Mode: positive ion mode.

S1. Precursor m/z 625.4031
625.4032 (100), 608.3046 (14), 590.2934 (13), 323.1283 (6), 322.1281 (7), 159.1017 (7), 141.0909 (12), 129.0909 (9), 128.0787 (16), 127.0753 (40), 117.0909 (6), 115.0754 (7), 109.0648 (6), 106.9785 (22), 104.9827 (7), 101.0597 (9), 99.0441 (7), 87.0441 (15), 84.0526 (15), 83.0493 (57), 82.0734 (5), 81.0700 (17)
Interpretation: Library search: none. No confident formula. Small ions: 159.1017 C8H15O3+, 141.0909 C8H13O2+, 129.0909 C7H13O2+, 127.0753 C7H11O2+, 117.0909 C6H13O2+, 115.0754 C6H11O2+, 109.0648 C7H9O+, 101.0597 C5H9O2+, 99.0441 C5H7O2+, 87.0441 C4H7O2+, 83.0493 C5H7O+, 81.0700 C6H9+. RT = 441 s

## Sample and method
Source given for the study: environmental samples
Mass spectrometer: Q Exactive
Preparation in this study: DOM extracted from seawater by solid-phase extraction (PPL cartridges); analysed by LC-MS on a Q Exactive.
This injection: material: coral reef seawater dissolved organic matter; method: Q Exactive LC-MS; setting: coral reef; extract: solid-phase extraction (PPL)
Data set: DOM - Curacao Coral Reef
Accession: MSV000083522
